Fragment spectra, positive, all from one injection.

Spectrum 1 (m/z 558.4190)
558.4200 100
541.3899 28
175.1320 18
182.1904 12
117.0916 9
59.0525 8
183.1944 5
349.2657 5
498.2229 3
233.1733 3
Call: The ion is C27H60NO10+. This scan alone may not settle the call. Eluted at 0.6 min.

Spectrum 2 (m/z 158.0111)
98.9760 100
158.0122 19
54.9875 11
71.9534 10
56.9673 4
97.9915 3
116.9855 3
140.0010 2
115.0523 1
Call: Reads as inorganic or metal-containing ion. Estimated probability 0.80. Eluted at 14.8 min.

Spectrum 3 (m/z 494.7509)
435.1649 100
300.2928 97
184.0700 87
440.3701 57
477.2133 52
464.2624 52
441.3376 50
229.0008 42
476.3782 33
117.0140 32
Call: No annotation. Eluted at 1.7 min.

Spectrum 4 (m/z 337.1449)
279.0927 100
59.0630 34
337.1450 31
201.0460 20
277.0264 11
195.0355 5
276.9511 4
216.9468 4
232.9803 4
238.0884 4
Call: Tentatively Clomipramine, CN(C)CCCN1c2ccccc2CCc2ccc(Cl)cc21 or a related isomer (C19H23ClN2, [M+Na]+). Another ion of the same compound would help confirm this. Estimated probability 0.62. Eluted at 14.7 min.
Peak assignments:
  201.0460 C13H10Cl+ (C6H13N2Na lost)
  337.1450 precursor

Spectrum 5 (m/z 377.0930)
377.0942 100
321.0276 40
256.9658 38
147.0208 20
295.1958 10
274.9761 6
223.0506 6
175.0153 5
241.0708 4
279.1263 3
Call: Probably not a sample metabolite as such: iron adduct ion, FeC17H23NO5+. Estimated probability 0.82. Eluted at 2.3 min.

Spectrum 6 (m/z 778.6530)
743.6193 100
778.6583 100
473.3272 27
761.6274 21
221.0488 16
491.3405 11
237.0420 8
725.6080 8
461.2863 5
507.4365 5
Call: Neutral losses: NH3 to 761.6274, H2O + NH3 to 743.6193. Eluted at 13.2 min.

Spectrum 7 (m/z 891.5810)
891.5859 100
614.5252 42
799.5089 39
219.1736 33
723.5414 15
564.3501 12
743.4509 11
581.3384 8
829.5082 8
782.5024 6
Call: Best ion formula, uncertain: C46H85NO13P+. The selected precursor is its M+1 isotope peak. Estimated probability 0.63. Eluted at 5.5 min.

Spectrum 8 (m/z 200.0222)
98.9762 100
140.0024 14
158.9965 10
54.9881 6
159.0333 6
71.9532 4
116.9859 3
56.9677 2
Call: Probably not a sample metabolite as such: calcium adduct ion, CaC6H10NO4+. Estimated probability 0.80. Eluted at 17.8 min.

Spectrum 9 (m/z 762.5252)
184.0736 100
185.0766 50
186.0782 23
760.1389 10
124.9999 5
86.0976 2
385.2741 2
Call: A weak lead: SM 38:8;O3, C43H73N2O7P, [M+H]+. The selected precursor is its M+1 isotope peak. Estimated probability 0.65. Eluted at 6.8 min.

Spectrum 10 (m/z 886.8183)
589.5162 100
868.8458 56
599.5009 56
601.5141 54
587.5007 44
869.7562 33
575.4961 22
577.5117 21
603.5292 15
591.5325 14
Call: Best ion formula, uncertain: C57H108NO5+. Another ion of the same compound would help confirm this. Eluted at 10.4 min.

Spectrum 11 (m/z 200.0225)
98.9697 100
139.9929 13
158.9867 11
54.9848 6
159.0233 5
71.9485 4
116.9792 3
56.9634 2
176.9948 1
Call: Probably not a sample metabolite as such: calcium adduct ion, CaC6H10NO4+. This scan alone may not settle the call. Estimated probability 0.77. Eluted at 0.1 min.

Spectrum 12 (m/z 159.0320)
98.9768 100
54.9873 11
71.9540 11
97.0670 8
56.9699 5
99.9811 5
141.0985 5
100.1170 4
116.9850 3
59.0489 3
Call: Reads as inorganic or metal-containing ion. Estimated probability 0.80. Eluted at 11.2 min.

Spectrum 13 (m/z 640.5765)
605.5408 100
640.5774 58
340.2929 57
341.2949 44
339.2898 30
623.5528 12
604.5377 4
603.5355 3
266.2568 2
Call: The ion is C39H76NO5+. Class: Glycerolipids. The selected precursor is its M+2 isotope peak. Estimated probability 0.92. Eluted at 8.1 min.

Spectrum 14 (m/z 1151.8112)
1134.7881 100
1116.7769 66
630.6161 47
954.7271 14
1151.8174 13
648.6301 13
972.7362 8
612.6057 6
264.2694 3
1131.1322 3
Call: Tentatively iGb3Cer d18:1/24:1, CCCCCCCCC=CCCCCCCCCCCCCCC(=O)NC(COC1OC(CO)C(OC2OC(CO)C(O)C(OC3OC(CO)C(O)C(O)C3O)C2O)C(O)C1O)C(O)C=CCCCCCCCCCCCCC or a related isomer (C60H111NO18, [M+NH4]+). Class: Sphingolipids. Estimated probability 0.52. Eluted at 7.5 min.
Structure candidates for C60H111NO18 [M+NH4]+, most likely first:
  11% CCCCCCCCC=CCCCCCCCCCCCCCC(=O)NC(COC1OC(CO)C(OC2OC(CO)C(OC3OC(CO)C(O)C(O)C3O)C(O)C2O)C(O)C1O)C(O)C=CCCCCCCCCCCCCC
  5% iGb3Cer d18:1/24:1, CCCCCCCCC=CCCCCCCCCCCCCCC(=O)NC(COC1OC(CO)C(OC2OC(CO)C(O)C(OC3OC(CO)C(O)C(O)C3O)C2O)C(O)C1O)C(O)C=CCCCCCCCCCCCCC
  5% CCCCCCCCCC=CC(O)C(COC1OC(CO)C(OC2OC(CO)C(OC3OC(CO)C(O)C(O)C3O)C(O)C2O)C(O)C1O)NC(=O)CCCCCCCCCCCCCCCC=CCCCCCCCCCC
  5% CCCCCCCC=CC(O)C(COC1OC(CO)C(OC2OC(CO)C(OC3OC(CO)C(O)C(O)C3O)C(O)C2O)C(O)C1O)NC(=O)CCCCCCCCCCCCCCCCCC=CCCCCCCCCCC
  4% CCCCCC=CC(O)C(COC1OC(CO)C(OC2OC(CO)C(OC3OC(CO)C(O)C(O)C3O)C(O)C2O)C(O)C1O)NC(=O)CCCCCCCCCCCCCCCCCCCC=CCCCCCCCCCC
  70% not listed
Peak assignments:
  648.6301 C42H82NO3+
  954.7271 C54H100NO12+ (C6H15NO6 lost)
  972.7362 C54H102NO13+ (C6H13NO5 lost)
  1116.7769 C60H110NO17+ (H2O + NH3 lost)
  1134.7881 C60H112NO18+ (NH3 lost)
  1151.8174 precursor

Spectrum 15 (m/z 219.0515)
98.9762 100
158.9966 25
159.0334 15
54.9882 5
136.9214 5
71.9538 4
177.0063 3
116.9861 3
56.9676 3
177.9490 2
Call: Reads as metal adduct ion. Estimated probability 0.60. Eluted at 18.0 min.

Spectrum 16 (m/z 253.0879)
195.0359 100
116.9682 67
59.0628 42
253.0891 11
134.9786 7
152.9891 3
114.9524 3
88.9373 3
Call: Best ion formula, uncertain: C16H13O3+. Possibly formed in the source. Some main peaks are unassigned, so the spectrum may be mixed. Eluted at 3.5 min.

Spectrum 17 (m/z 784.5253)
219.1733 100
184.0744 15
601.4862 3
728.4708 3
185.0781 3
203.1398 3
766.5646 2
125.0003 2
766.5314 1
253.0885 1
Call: C48H70N3O6+; most likely C48H69N3O6 as [M+H]+. No structure assigned. Class: Benzene and substituted derivatives. Estimated probability 0.75. Eluted at 5.8 min.
Structure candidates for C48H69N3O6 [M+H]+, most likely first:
  30% Irganox 3114, CC(C)(C)c1cc(Cn2c(=O)n(Cc3cc(C(C)(C)C)c(O)c(C(C)(C)C)c3)c(=O)n(Cc3cc(C(C)(C)C)c(O)c(C(C)(C)C)c3)c2=O)cc(C(C)(C)C)c1O
  70% not listed
Peak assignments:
  184.0744 C9H12O4+•

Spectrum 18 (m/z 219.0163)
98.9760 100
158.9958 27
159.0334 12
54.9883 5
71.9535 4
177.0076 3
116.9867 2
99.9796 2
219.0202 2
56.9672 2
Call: Probably not a sample metabolite as such: calcium adduct ion, CaC4H9N3O5+. Estimated probability 0.62. Eluted at 19.6 min.

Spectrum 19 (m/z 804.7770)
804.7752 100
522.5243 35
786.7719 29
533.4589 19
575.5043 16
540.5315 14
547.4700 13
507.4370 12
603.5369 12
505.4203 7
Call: Best ion formula, uncertain: C52H102NO4+. Eluted at 9.9 min.

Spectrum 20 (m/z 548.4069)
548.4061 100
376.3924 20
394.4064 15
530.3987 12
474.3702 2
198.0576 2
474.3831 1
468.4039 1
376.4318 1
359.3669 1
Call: Neutral losses: H2O to 530.3987. Ranked ion formulas (unconfirmed): C31H54N3O5+ (89% of fragment height). The first would be C31H53N3O5 as [M+H]+. If C31H54N3O5+: fragments: 530.3987 C31H52N3O4+, 474.3702 C28H48N3O3+, 376.3924 C26H50N+. Eluted at 4.9 min.

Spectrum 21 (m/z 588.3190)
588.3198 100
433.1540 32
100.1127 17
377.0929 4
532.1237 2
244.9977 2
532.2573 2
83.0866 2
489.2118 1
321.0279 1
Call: By mass alone: 100.1127 C6H14N+, 83.0866 C6H11+. Eluted at 2.2 min.

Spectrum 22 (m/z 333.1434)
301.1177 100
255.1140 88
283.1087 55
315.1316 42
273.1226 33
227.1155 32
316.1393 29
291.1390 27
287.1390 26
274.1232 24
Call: Neutral losses: H2O to 315.1316, CH4O to 301.1177, CH2O2 to 287.1390, C2H4O2 to 273.1226. Ranked ion formulas (unconfirmed): C17H21N2O5+ (61% of fragment height). The first would be C17H20N2O5 as [M+H]+. If C17H21N2O5+: peaks explained: 301.1177 C16H17N2O4+, 287.1390 C16H19N2O3+, 283.1087 C16H15N2O3+, 273.1226 C15H17N2O3+, 255.1140 C15H15N2O2+. Eluted at 0.4 min.

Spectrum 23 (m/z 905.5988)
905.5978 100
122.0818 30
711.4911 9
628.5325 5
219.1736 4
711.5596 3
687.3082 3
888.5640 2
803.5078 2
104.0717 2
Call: Best ion formula, uncertain: C47H87NO13P+. The selected precursor is its M+1 isotope peak. Estimated probability 0.67. Eluted at 5.8 min.

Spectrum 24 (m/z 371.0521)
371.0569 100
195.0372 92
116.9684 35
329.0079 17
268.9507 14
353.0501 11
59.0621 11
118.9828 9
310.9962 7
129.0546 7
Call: Reads as metal adduct ion. This scan alone may not settle the call. Estimated probability 0.71. Eluted at 6.6 min.

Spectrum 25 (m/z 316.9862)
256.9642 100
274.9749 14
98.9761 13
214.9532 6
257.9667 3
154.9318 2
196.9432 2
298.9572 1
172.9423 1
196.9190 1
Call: Reads as inorganic or metal-containing ion. Estimated probability 0.80. Eluted at 18.8 min.

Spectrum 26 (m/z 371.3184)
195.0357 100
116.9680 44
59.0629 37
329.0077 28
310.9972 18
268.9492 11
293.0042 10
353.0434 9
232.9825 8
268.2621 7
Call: Best ion formula, uncertain: C22H43O4+. The call may need more than this one scan. Some main peaks are unassigned, so the spectrum may be mixed. Eluted at 17.5 min.

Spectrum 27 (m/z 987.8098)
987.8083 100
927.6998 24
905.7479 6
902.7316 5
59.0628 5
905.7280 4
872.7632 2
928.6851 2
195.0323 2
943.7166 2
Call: Best ion formula, uncertain: C63H107N2O6+. Another ion of the same compound would help confirm this. Eluted at 10.2 min.

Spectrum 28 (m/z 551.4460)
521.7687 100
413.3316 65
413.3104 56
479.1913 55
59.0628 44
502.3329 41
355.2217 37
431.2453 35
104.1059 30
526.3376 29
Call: Unknown. Eluted at 1.4 min.

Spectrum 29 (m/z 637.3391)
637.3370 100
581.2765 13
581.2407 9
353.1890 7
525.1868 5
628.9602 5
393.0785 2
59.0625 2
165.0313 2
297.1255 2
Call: Neutral losses: C4H8 to 581.2765. Eluted at 3.6 min.

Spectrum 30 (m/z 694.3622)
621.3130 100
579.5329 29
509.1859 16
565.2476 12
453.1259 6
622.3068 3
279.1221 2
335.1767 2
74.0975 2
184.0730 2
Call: Ranked ion formulas (unconfirmed): C32H56NO15+ (76% of fragment height). Eluted at 4.8 min.

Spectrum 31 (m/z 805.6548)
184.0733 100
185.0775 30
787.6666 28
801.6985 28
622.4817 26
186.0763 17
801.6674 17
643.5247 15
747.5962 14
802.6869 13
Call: Best ion formula, uncertain: C46H91N2NaO5P+. Another ion of the same compound would help confirm this. Eluted at 8.2 min.

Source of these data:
Organism or sample type: Homo sapiens
Material: fasted plasma
Clinical group: bipolar disorder (type I)
Method: positive mode QTOF
Study: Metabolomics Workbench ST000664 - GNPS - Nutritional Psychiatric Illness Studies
